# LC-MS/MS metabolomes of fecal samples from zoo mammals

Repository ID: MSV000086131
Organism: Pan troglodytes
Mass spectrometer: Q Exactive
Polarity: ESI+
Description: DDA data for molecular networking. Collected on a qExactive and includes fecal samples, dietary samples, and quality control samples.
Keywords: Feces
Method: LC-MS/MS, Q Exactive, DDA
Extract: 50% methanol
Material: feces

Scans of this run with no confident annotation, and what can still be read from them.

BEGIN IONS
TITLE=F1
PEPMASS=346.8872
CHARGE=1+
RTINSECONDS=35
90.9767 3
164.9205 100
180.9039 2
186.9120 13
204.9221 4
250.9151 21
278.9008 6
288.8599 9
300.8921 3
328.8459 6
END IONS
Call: Likely inorganic or metal-containing ion.

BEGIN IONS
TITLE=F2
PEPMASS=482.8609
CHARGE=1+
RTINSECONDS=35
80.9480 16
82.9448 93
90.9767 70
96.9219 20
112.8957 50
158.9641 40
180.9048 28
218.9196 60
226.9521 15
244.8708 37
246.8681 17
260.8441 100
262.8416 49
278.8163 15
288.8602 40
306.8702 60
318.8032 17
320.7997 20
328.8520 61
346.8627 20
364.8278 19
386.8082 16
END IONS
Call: Likely inorganic or metal-containing ion.

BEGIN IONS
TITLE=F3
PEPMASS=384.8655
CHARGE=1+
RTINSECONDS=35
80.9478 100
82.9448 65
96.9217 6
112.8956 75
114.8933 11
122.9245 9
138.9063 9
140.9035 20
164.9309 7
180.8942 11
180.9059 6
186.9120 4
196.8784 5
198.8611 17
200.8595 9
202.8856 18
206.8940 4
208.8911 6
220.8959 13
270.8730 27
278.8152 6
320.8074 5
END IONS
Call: Likely inorganic or metal-containing ion.

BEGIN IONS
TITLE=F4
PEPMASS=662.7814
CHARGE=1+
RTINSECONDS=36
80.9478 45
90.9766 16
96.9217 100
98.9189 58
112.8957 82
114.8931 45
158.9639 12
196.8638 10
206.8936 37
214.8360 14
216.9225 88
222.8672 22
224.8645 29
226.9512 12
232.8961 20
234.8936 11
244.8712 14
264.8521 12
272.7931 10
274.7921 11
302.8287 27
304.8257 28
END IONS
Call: Likely inorganic or metal-containing ion.

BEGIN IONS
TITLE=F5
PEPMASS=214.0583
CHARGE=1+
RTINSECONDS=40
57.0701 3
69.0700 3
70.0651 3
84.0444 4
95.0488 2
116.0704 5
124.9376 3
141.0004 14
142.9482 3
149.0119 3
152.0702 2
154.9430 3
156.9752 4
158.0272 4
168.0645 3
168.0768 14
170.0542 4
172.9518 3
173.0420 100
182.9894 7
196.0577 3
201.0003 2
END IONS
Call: The ion is C6H13KN3O3+. This ion alone may not settle the call.

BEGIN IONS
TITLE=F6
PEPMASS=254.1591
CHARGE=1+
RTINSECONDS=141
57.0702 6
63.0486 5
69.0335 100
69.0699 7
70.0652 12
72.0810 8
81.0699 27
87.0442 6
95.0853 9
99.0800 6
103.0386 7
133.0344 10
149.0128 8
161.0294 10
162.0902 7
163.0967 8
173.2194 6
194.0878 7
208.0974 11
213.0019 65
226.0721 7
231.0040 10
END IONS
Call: By mass alone: 163.0967 C7H15O4+, 95.0853 C7H11+, 81.0699 C6H9+, 72.0810 C4H10N+, 70.0652 C4H8N+, 69.0699 C5H9+, 69.0335 C4H5O+, 57.0702 C4H9+. No formula scored well. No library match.

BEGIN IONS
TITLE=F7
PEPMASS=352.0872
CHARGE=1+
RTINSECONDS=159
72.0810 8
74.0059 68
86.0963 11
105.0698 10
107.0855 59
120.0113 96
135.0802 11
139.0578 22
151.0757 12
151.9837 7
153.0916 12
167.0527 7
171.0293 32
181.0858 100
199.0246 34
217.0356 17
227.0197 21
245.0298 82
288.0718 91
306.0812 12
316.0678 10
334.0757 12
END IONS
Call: Neutral losses: CH2O2 + H2O to 288.0718. Tentative formulas, best first: C13H22NO6S2+ (94% of fragment height). If right, neutral C13H21NO6S2, [M+H]+. Under C13H22NO6S2+: fragment formulas: 316.0678 C13H18NO4S2+, 288.0718 C12H18NO3S2+, 245.0298 C10H13O3S2+, 227.0197 C10H11O2S2+, 217.0356 C9H13O2S2+, 181.0858 C10H13O3+, 167.0527 C9H11OS+, 153.0916 C9H13O2+, 151.9837 C3H6NO2S2+, 151.0757 C9H11O2+, 139.0578 C8H11S+, 135.0802 C9H11O+, 120.0113 C3H6NO2S+, 107.0855 C8H11+, 105.0698 C8H9+, 86.0963 C5H12N+, 74.0059 C2H4NS+, 72.0810 C4H10N+. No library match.

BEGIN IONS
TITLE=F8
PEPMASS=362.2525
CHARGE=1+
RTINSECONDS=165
84.0808 3 C5H10N+
86.0964 9 C5H12N+
120.0807 3 C8H10N+
123.0440 18 C7H7O2+
163.0390 25 C9H7O3+
165.0549 8 C9H9O3+
181.0494 8 C9H9O4+
235.0753 6
239.0699 2
281.0800 11
282.2066 12 C16H28NO3+ (loss of C2H8O3)
282.2378 2
297.9561 9
298.1075 2
302.1000 3
308.2223 2
316.1172 8
326.2321 36 C18H32NO4+ (loss of 2 H2O)
334.0708 7
344.2427 68 C18H34NO5+ (loss of H2O)
344.2848 2
362.2531 100 C18H36NO6+ precursor
END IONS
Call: C18H36NO6+; most likely C18H35NO6 as [M+H]+. No structure assigned.
Chance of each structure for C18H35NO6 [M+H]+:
Broussonetine F, O=C(CCCCO)CCCCCCCC(O)C1NC(CO)C(O)C1O (0.07)
Broussonetine E, O=C(CCCO)CCCCCCCCC(O)C1NC(CO)C(O)C1O (0.07)
not listed (0.86)

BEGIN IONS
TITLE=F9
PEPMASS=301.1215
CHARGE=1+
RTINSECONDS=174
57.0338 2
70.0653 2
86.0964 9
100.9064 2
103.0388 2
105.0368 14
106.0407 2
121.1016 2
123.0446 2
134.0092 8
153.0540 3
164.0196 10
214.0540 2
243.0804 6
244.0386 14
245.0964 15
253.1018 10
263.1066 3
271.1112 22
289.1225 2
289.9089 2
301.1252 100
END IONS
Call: Neutral losses: CH2O to 271.1112. By mass alone: 123.0446 C7H7O2+, 121.1016 C9H13+, 103.0388 C4H7O3+, 86.0964 C5H12N+, 70.0653 C4H8N+, 57.0338 C3H5O+. No formula scored well. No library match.

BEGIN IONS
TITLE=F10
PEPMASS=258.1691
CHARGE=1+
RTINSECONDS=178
70.0653 18 C4H8N+
71.0493 12 C4H7O+
83.0856 3
86.0964 3
88.0758 10 C4H10NO+
97.1011 23 C7H13+
104.1068 8 C5H14NO+
125.0962 13 C8H13O+
131.0017 15
134.0812 100 C5H12NO3+
144.0807 81 C10H10N+
149.0121 51
166.9780 16
167.0226 9
172.0282 3
177.0071 13
184.9887 30
212.1644 19 C12H22NO2+ (loss of CH2O2)
217.0509 3
217.0971 21
223.0485 32
258.1698 46 C13H24NO4+ precursor
END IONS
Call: C13H24NO4+; most likely C13H23NO4 as [M+H]+. No structure assigned. Likely class: Carboxylic acids and derivatives.

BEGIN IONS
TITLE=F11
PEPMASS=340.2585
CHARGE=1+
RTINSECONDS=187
86.0965 3
96.0807 9 C6H10N+
114.0914 6 C6H12NO+
191.0813 6
209.1648 35 C12H21N2O+
226.1909 3
227.1750 18 C12H23N2O2+
317.0254 6
322.2486 100 C18H32N3O2+ (loss of H2O)
340.2590 57 C18H34N3O3+ precursor
END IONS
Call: [M+H]+ of C18H33N3O3, probably O=C1CCCCCNC(=O)CCCCCNC(=O)CCCCCN1.
Chance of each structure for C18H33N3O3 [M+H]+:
O=C1CCCCCNC(=O)CCCCCNC(=O)CCCCCN1 (0.72)
not listed (0.28)

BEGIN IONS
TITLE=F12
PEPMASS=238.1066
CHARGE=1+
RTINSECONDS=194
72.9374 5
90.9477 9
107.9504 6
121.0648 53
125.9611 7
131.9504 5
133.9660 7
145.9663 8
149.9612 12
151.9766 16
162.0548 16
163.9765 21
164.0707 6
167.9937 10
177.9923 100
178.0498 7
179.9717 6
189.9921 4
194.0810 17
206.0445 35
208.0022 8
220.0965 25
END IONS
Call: C12H16NO4+; most likely C12H15NO4 as [M+H]+. No structure assigned. Some main peaks are unassigned, so the spectrum may be mixed.

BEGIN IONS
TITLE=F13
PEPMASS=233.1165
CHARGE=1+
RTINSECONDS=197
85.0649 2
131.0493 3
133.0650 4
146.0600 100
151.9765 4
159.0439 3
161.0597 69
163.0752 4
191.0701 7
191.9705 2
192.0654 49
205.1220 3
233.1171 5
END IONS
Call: Best ion formula, uncertain: C14H17O3+. Some main peaks are unassigned, so the spectrum may be mixed.

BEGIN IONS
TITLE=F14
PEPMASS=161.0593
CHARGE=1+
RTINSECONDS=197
72.0808 8
79.0546 2
103.0238 7
104.0576 2
105.0701 22 C8H9+ (loss of C2O2)
112.0279 3
114.0372 4
119.0490 3 C8H7O+ (loss of C2H2O)
119.0856 3
131.0492 60 C9H7O+ (loss of CH2O)
132.0524 15
133.0346 52
133.0647 63 C9H9O+ (loss of CO)
133.1012 7
137.0192 8
137.9874 6
138.0339 17
146.0374 2
151.0452 18
156.0506 3
159.0554 13
161.0599 100 C10H9O2+ precursor
END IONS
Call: C10H9O2+; most likely C10H8O2 as [M+H]+. No structure assigned.

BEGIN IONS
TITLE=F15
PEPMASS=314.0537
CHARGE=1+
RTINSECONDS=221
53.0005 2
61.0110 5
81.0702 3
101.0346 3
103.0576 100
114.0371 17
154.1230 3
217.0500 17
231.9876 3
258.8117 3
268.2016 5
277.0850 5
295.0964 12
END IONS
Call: No formula scored well. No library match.

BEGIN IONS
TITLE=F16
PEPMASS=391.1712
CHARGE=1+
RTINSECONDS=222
57.0701 2 C4H9+
62.0248 1
71.0855 2 C5H11+
125.0578 2 C5H10NaO2+
126.0650 2
134.9214 1
135.1330 1
149.0233 29 C8H5O3+
151.0729 6 C7H12NaO2+
167.0332 2 C8H7O4+
193.1193 2 C10H18NaO2+
206.0420 2
209.1145 6 C10H18NaO3+
210.1221 14
221.0424 8 C9H10NaO5+
221.0632 1 C6H14NaO7+
222.1230 1
234.0734 1
373.1622 6 C19H26NaO6+ (loss of H2O)
391.1722 100 C19H28NaO7+ precursor
END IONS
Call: Best ion formula, uncertain: C19H28NaO7+.

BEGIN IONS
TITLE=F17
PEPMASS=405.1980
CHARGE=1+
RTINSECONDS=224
193.1196 4
234.0499 6
234.0729 34 C10H13NNaO4+
235.0814 4
248.0886 2
262.1047 11 C12H17NNaO4+
280.1151 100 C12H19NNaO5+
405.1989 64 C19H30N2NaO6+ precursor
END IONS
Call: Best ion formula, uncertain: C19H30N2NaO6+. This ion alone may not settle the call.

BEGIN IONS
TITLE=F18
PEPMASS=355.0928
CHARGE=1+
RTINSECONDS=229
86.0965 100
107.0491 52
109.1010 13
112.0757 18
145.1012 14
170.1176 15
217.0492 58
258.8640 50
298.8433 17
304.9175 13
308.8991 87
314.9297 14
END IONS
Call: By mass alone: 145.1012 C11H13+, 112.0757 C6H10NO+, 109.1010 C8H13+, 107.0491 C7H7O+, 86.0965 C5H12N+. No formula scored well. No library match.

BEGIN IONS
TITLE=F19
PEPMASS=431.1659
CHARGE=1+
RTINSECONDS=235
193.1201 11 C10H18NaO2+
194.1279 5
229.0110 10 C10H6NaO5+
243.0263 100 C11H8NaO5+
245.0695 8
261.0409 99
263.0805 6
279.0514 6
284.0579 6
371.1463 6 C19H24NaO6+ (loss of C2H4O2)
412.1179 3
413.1635 13
END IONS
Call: Best ion formula, uncertain: C21H28NaO8+.

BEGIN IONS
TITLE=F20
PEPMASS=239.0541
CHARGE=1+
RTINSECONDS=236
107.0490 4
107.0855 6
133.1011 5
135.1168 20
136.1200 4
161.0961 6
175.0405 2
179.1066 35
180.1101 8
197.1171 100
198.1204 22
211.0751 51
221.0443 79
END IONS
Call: Neutral losses: H2O to 221.0443. No formula scored well. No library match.

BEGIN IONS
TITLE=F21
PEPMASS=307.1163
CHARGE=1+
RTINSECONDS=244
179.0702 9 C10H11O3+
207.0650 36 C11H11O4+
223.0598 3
233.0442 2
235.0599 100 C12H11O5+ (loss of C4H8O)
289.1066 10 C16H17O5+ (loss of H2O)
307.1167 4 C16H19O6+ precursor
END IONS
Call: C16H19O6+; most likely C16H18O6 as [M+H]+. No structure assigned. A better scan would help confirm this.

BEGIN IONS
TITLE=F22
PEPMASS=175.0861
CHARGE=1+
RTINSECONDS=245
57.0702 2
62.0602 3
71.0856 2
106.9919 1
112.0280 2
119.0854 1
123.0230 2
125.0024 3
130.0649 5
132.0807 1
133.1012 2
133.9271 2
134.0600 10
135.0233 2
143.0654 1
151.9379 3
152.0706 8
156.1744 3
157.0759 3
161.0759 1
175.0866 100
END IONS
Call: The ion is C10H11N2O+.
